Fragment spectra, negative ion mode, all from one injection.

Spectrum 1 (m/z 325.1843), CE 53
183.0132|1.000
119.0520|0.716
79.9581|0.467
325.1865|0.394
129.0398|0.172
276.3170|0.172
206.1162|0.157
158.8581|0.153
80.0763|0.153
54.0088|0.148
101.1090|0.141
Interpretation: The ion is C18H29O3S-. This scan alone may not settle the call. tR 0.4 min.

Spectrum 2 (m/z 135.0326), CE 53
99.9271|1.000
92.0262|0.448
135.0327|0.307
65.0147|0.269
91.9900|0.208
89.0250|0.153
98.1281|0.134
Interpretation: Losses from the precursor: HNCO to 92.0262. The spectrum may be mixed. tR 0.4 min.

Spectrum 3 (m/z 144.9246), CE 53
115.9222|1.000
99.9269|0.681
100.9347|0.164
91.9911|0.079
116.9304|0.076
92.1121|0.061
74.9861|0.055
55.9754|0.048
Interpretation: Reads as inorganic or metal-containing ion. tR 0.5 min.

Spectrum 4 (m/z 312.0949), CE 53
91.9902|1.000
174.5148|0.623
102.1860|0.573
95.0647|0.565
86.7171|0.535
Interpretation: Best ion formula, uncertain: C11H14N5O6-. This scan alone may not settle the call. Some main peaks are unassigned, so the spectrum may be mixed. tR 0.5 min.

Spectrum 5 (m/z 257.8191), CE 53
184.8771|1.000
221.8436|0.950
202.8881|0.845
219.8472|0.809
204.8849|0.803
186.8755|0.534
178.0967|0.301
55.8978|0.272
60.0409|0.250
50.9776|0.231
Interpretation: Reads as inorganic or metal-containing ion. tR 0.3 min.

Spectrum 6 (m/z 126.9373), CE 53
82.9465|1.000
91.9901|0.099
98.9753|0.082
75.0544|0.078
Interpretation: Reads as inorganic or metal-containing ion. tR 0.6 min.

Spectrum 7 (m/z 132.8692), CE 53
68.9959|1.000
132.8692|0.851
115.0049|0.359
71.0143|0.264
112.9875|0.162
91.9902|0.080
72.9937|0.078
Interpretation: No confident match or formula. The spectrum may be mixed. tR 0.6 min.

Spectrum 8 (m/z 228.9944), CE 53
68.9958|1.000 CF3-
112.9871|0.308
182.9897|0.103 C3HF6O2-
Interpretation: The ion is C4H3F6O4-. Class: Organooxygen compounds. tR 0.5 min.

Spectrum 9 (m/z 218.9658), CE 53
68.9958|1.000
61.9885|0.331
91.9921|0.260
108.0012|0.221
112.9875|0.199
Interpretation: Best ion formula, uncertain: C3H2ClF6O2-. This scan alone may not settle the call. Some main peaks are unassigned, so the spectrum may be mixed. tR 0.3 min.

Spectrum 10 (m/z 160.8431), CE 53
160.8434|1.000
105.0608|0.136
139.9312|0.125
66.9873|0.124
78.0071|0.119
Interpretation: Reads as inorganic or metal-containing ion. This scan alone may not settle the call. tR 0.5 min.

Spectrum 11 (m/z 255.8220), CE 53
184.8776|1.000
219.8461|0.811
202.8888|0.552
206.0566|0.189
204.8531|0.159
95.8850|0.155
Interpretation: Reads as inorganic or metal-containing ion. tR 0.3 min.

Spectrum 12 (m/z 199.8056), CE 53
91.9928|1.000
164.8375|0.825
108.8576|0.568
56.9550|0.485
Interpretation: Reads as inorganic or metal-containing ion. tR 0.5 min.

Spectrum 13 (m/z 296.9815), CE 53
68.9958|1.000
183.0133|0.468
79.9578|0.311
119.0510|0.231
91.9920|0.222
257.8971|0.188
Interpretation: Best ion formula, uncertain: C5H4F6NaO6-. Another ion of the same compound would help confirm this. tR 0.4 min.

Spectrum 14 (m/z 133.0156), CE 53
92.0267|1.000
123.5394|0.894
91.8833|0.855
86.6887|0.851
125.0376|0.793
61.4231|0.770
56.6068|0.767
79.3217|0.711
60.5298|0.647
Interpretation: Best ion formula, uncertain: C5HN4O-. This scan alone may not settle the call. Some main peaks are unassigned, so the spectrum may be mixed. The spectrum may be mixed. tR 0.5 min.

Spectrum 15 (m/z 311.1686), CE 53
183.0132|1.000 C8H7O3S-
119.0514|0.893
311.1692|0.716 C17H27O3S- (precursor)
79.9578|0.711
116.1169|0.169
Interpretation: [M-H]- of C17H28O3S; probably C11-LAS, CCCCCCC(CCCC)c1ccc(S(=O)(=O)O)cc1 or a near isomer. Class: Benzene and substituted derivatives. tR 0.4 min.
Possible structures for C17H28O3S [M-H]- (probability): 4-undecan-3-ylbenzenesulfonic acid, CCCCCCCCC(CC)c1ccc(S(=O)(=O)O)cc1 (10%); C11-LAS, CCCCCCC(CCCC)c1ccc(S(=O)(=O)O)cc1 (7%); 4-undecan-6-ylbenzenesulfonic acid, CCCCCC(CCCCC)c1ccc(S(=O)(=O)O)cc1 (5%); 4-undecan-2-ylbenzenesulfonic acid, CCCCCCCCCC(C)c1ccc(S(=O)(=O)O)cc1 (4%); none of these (74%)

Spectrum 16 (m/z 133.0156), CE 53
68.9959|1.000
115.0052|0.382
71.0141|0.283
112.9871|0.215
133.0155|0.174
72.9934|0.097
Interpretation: Best ion formula, uncertain: C5HN4O-. This scan alone may not settle the call. Some main peaks are unassigned, so the spectrum may be mixed. The spectrum may be mixed. tR 0.6 min.

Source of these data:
Mass spectrometer: Thermo Q Exactive Orbitrap
Study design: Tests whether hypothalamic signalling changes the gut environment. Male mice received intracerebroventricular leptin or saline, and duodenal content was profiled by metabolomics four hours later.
Run details: run type: pooled QC; sample source: Quality Control; chromatography: HILIC; Merck SeQuant ZIC-HILIC (150 x 2.1 mm, 5 µm); treatment group: Quality Control; material: Duodenum
Data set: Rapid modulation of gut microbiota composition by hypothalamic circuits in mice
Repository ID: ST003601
